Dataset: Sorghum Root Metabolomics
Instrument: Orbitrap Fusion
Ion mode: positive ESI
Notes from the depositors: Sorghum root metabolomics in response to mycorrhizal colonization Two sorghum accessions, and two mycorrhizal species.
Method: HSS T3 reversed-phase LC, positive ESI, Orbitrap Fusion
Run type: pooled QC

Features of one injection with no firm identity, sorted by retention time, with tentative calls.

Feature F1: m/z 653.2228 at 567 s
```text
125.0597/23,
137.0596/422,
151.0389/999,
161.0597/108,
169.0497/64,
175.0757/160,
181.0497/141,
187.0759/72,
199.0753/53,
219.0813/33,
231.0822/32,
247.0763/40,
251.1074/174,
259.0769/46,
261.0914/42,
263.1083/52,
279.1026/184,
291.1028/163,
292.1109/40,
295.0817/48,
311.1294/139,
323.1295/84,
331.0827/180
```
Best ion formula, uncertain: C34H37O13+. (p = 0.90).
Fragment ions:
- 137.0596: C8H9O2+
- 151.0389: C8H7O3+
- 161.0597: C10H9O2+
- 169.0497: C8H9O4+
- 175.0757: C11H11O2+
- 181.0497: C9H9O4+
- 199.0753: C13H11O2+

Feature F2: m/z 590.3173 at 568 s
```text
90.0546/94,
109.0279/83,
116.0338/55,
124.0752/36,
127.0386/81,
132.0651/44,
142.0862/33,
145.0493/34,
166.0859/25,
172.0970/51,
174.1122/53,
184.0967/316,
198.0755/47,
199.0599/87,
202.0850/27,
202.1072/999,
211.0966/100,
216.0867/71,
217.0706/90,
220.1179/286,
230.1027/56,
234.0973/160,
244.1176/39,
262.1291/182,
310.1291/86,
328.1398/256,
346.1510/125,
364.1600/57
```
By mass alone: 174.1122 C8H16NO3+, 127.0386 C6H7O3+, 116.0338 C4H6NO3+, 109.0279 C6H5O2+, 90.0546 C3H8NO2+.

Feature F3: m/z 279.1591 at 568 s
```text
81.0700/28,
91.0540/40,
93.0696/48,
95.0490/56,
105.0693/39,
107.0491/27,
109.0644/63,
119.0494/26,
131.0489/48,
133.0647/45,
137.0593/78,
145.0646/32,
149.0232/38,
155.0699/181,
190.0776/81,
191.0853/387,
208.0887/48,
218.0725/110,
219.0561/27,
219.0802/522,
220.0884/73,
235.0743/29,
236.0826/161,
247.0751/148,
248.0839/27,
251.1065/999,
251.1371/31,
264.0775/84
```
Best ion formula, uncertain: C16H23O4+. Some main peaks are unassigned, so the spectrum may be mixed.

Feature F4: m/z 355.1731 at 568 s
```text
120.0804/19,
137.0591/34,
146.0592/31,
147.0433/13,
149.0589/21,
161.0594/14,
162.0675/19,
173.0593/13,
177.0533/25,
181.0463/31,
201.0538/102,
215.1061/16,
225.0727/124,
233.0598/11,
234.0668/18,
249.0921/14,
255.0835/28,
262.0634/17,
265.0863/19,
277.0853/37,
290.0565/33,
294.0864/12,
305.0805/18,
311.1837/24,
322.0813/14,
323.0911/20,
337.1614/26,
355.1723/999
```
Reads as calcium adduct ion (CaC16H31N2O2S+). (p = 0.61)

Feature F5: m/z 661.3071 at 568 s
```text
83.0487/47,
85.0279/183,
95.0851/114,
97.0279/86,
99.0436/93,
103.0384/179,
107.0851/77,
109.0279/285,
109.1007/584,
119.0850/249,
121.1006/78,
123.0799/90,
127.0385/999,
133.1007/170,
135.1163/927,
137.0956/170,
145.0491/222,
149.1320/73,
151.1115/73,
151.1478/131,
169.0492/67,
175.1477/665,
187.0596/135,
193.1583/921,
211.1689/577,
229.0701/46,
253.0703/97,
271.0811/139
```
Likely formula C31H48O15 ([M+H]+, ion C31H49O15+). (p = 0.81).
Fragment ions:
- 83.0487: C5H7O+
- 85.0279: C4H5O2+
- 95.0851: C7H11+
- 97.0279: C5H5O2+
- 99.0436: C5H7O2+
- 103.0384: C4H7O3+
- 107.0851: C8H11+
- 109.0279: C6H5O2+
- 109.1007: C8H13+
- 119.0850: C9H11+
- 121.1006: C9H13+
- 123.0799: C8H11O+
- 127.0385: C6H7O3+
- 133.1007: C10H13+
- 135.1163: C10H15+
- 137.0956: C9H13O+
- 145.0491: C6H9O4+
- 149.1320: C11H17+
- 151.1115: C10H15O+
- 151.1478: C11H19+
- 169.0492: C8H9O4+
- 175.1477: C13H19+
- 187.0596: C8H11O5+
- 193.1583: C13H21O+
- 211.1689: C13H23O2+
- 229.0701: C10H13O6+
- 253.0703: C12H13O6+
- 271.0811: C12H15O7+

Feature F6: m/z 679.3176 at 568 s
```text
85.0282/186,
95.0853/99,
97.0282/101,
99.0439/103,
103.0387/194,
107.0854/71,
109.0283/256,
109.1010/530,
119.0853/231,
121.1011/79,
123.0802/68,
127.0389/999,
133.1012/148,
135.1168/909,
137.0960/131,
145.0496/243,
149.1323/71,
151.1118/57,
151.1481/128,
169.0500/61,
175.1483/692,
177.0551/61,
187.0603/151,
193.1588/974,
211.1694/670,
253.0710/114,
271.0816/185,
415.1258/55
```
Likely formula C31H50O16 ([M+H]+, ion C31H51O16+). (p = 0.89).
Fragment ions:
- 85.0282: C4H5O2+
- 95.0853: C7H11+
- 97.0282: C5H5O2+
- 99.0439: C5H7O2+
- 103.0387: C4H7O3+
- 107.0854: C8H11+
- 109.0283: C6H5O2+
- 109.1010: C8H13+
- 119.0853: C9H11+
- 121.1011: C9H13+
- 123.0802: C8H11O+
- 127.0389: C6H7O3+
- 133.1012: C10H13+
- 135.1168: C10H15+
- 137.0960: C9H13O+
- 145.0496: C6H9O4+
- 149.1323: C11H17+
- 151.1118: C10H15O+
- 151.1481: C11H19+
- 169.0500: C8H9O4+
- 175.1483: C13H19+
- 187.0603: C8H11O5+
- 193.1588: C13H21O+
- 211.1694: C13H23O2+

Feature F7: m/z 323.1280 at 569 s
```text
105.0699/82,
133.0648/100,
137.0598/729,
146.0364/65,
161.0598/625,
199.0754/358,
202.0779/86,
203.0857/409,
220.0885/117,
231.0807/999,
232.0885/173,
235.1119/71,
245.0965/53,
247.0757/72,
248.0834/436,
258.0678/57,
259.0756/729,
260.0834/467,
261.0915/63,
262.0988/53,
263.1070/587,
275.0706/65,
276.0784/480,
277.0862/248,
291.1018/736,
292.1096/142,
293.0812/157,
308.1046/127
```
Composition C20H19O4+; not identified further.

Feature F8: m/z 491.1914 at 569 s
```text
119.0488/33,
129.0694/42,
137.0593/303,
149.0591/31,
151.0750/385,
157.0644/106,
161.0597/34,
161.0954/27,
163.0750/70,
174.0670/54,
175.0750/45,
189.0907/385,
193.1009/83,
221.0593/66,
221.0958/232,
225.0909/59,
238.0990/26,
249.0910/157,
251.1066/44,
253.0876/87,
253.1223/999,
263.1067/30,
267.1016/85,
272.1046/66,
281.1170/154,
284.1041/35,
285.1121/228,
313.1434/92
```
Best ion formula, uncertain: C25H31O10+. (p = 0.78).
Fragment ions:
- 129.0694: C10H9+
- 137.0593: C8H9O2+
- 151.0750: C9H11O2+
- 157.0644: C11H9O+
- 163.0750: C10H11O2+
- 175.0750: C11H11O2+
- 189.0907: C12H13O2+
- 193.1009: C15H13+
- 221.0593: C15H9O2+
- 221.0958: C16H13O+
- 225.0909: C15H13O2+
- 249.0910: C17H13O2+
- 251.1066: C17H15O2+
- 253.1223: C17H17O2+
- 267.1016: C17H15O3+
- 281.1170: C18H17O3+
- 285.1121: C17H17O4+
- 313.1434: C19H21O4+ (loss of C6H10O6)
